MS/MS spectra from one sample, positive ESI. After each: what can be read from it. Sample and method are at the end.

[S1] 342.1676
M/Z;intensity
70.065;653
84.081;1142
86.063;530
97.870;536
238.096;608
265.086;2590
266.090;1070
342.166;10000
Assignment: Best ion formula, uncertain: C18H25NNaO4+. A better scan would help confirm this. RT 3.1 min.

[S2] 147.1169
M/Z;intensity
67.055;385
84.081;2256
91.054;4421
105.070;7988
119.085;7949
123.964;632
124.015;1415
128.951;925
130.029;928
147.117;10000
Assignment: Mass differences fit C2H4 to 119.085, C3H6 to 105.070, C4H8 to 91.054. Small ions: 119.085 C9H11+, 105.070 C8H9+, 91.054 C7H7+. No formula scored well. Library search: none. RT 3.1 min.

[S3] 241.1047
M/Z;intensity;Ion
107.049;10000;C7H7O+
121.065;1505;C8H9O+
131.049;1104;C9H7O+
159.117;559;
164.070;527;
177.128;501;
187.112;1011;
195.099;599;C9H16NaO3+ (CH2O2 lost)
205.122;1694;
241.105;6733;C10H18NaO5+ (precursor)
Assignment: Best ion formula, uncertain: C10H18NaO5+. Another ion of the same compound would help confirm this. RT 3.0 min.

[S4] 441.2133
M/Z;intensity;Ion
72.081;528;C4H10N+
97.076;2000;C5H9N2+
98.060;5718;C5H8NO+
114.102;440;C5H12N3+
115.086;1200;C5H11N2O+
157.108;1849;C6H13N4O+
225.091;3401;C15H13O2+
267.101;2155;C17H15O3+
285.112;1746;C17H17O4+
441.212;10000;C23H29N4O5+ (precursor)
Assignment: Likely formula C23H28N4O5 ([M+H]+, ion C23H29N4O5+). RT 3.1 min.
Possible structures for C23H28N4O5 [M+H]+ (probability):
N=C(N)NCCCCNC(=O)C1c2cc(CCC(=O)O)ccc2OC1c1ccc(O)cc1 (in silico) 0.13
N=C(N)NCCCCNC(=O)C1C(c2ccc(O)cc2)C(C(=O)O)C1c1ccc(O)cc1 (in silico) 0.03
other 0.84

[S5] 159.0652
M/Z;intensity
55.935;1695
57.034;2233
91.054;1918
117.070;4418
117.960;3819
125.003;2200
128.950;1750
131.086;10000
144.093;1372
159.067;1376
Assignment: Best ion formula, uncertain: C7H11O4+. A better scan would help confirm this. RT 3.2 min.

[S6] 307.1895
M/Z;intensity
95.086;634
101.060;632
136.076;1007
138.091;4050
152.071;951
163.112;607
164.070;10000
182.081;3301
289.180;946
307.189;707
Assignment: Composition C18H27O4+; not identified further. A better scan would help confirm this. Much of the strong signal is not assigned to this ion. RT 3.0 min.

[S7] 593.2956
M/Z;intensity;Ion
140.070;1965;C7H10NO2+
164.070;3936;C9H10NO2+
166.086;3240;C9H12NO2+
287.139;2493;C16H19N2O3+
307.167;834;
311.139;7207;C18H19N2O3+
312.145;1304;
313.154;922;C18H21N2O3+
452.217;10000;C25H30N3O5+
453.218;1181;
Assignment: Likely formula C32H40N4O7 ([M+H]+, ion C32H41N4O7+). RT 3.2 min.

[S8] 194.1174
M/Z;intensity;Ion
58.066;2325;C3H8N+
81.033;305;C5H5O+
81.070;283;C6H9+
107.049;543;C7H7O+ (C4H9NO lost)
133.101;313;C10H13+ (CH3NO2 lost)
135.044;6548;C8H7O2+ (C3H9N lost)
147.117;238;
149.097;239;
194.117;10000;C11H16NO2+ (precursor)
Assignment: Tentatively (4-carboxyphenyl)methyl-trimethylazanium, C[N+](C)(C)Cc1ccc(C(=O)O)cc1 or a related isomer (C11H16NO2, [M]+). RT 3.1 min.
Possible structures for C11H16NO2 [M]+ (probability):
(4-carboxyphenyl)methyl-trimethylazanium, C[N+](C)(C)Cc1ccc(C(=O)O)cc1 0.49
(3-carboxyphenyl)methyl-trimethylazanium, C[N+](C)(C)Cc1cccc(C(=O)O)c1 0.06
other 0.45

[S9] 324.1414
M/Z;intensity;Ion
81.070;631;C6H9+
84.080;586;C5H10N+
97.065;618;C6H9O+
107.086;490;C8H11+
133.101;554;C10H13+
136.037;2615;C5H7NNaO2+
151.112;586;C10H15O+
202.084;666;C10H13NNaO2+
211.094;10000;C9H16NaO4+
324.141;2708;C14H23NNaO6+ (precursor)
Assignment: Best ion formula, uncertain: C14H23NNaO6+. RT 3.1 min.

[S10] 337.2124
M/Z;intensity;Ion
55.055;1603;C4H7+
81.070;192;C6H9+
83.049;883;C5H7O+
101.060;3835;C5H9O2+
109.075;229;C6H9N2+
191.154;874;C12H19N2+
219.149;4675;C13H19N2O+
220.153;232;
237.160;1403;C13H21N2O2+
337.211;10000;C18H29N2O4+ (precursor)
Assignment: Best ion formula, uncertain: C18H29N2O4+. A better scan would help confirm this. RT 3.0 min.

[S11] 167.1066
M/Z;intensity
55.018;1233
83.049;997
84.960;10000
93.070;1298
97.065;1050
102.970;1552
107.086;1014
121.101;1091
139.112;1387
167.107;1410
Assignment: Composition C10H15O2+; not identified further. Much of the strong signal is not assigned to this ion. RT 3.1 min.

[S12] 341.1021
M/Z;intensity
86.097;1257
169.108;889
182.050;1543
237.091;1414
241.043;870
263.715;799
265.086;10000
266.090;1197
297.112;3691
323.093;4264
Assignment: Mass differences fit CO2 to 297.112. Small ions: 169.108 C7H13N4O+, 86.097 C5H12N+. No formula scored well. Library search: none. RT 3.1 min.

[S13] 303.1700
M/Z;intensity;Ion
124.076;2610;C7H10NO+
138.091;447;C8H12NO+
180.102;10000;C10H14NO2+
181.105;369;
221.085;350;
239.095;2003;
243.148;325;
257.106;1008;
303.168;675;C17H23N2O3+ (precursor)
Assignment: Best ion formula, uncertain: C17H23N2O3+. RT 3.1 min.

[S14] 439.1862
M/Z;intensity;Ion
72.081;2803;C4H10N+
147.044;334;
201.054;10000;C12H9O3+
256.060;5566;C14H10NO4+
291.065;1017;C18H11O4+
296.106;377;
298.106;2048;C17H16NO4+
323.090;4661;C19H15O5+
422.159;2815;C24H24NO6+ (NH3 lost)
439.185;6348;C24H27N2O6+ (precursor)
Assignment: Likely formula C24H26N2O6 ([M+H]+, ion C24H27N2O6+). RT 3.0 min.

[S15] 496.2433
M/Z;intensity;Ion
72.081;873;C4H10N+
91.054;782;C7H7+
134.921;725;
149.060;1205;C9H9O2+
175.039;2610;C10H7O3+
303.994;870;
348.406;739;
351.087;1012;C20H15O6+
408.145;3630;C23H22NO6+ (C4H12N2 lost)
496.243;10000;C27H34N3O6+ (precursor)
Assignment: Best ion formula, uncertain: C27H34N3O6+. RT 3.0 min.
Possible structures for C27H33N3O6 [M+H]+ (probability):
COc1cc2cc(OC)c1C=CC(=O)NCCCCNCCCNC(=O)C=Cc1ccc(O)c(c1)O2 0.11
COc1ccc2cc1Oc1cc(cc(OC)c1O)C=CC(=O)NCCCCNCCCNC(=O)C=C2 0.08
COc1c2ccc(c1OC)Oc1cc(ccc1O)C=CC(=O)NCCCNCCCCNC(=O)C=C2 0.06
COc1cc2ccc1Oc1cc(cc(OC)c1O)C=CC(=O)NCCCCNCCCNC(=O)C=C2 (in silico) 0.04
COc1cc2ccc1Oc1cc(cc(OC)c1O)C=CC(=O)NCCCNCCCCNC(=O)C=C2 (in silico) 0.03
other 0.68

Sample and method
Species: Mus musculus
Mass spectrometer: Q Exactive
Method: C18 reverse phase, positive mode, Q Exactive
Treatment: BBS (control)
Time: necropsy
Material: stool
Latitude and longitude as deposited: 42.06 N, 87.67 W
Extract: methanol-water (1:1)
Strain: C57BL/6N
Sleep: ad libitum
Data set: ONR Primary - Stool
Keywords: sleep, GNPS, ONR, Stool, Metabolomics
MassIVE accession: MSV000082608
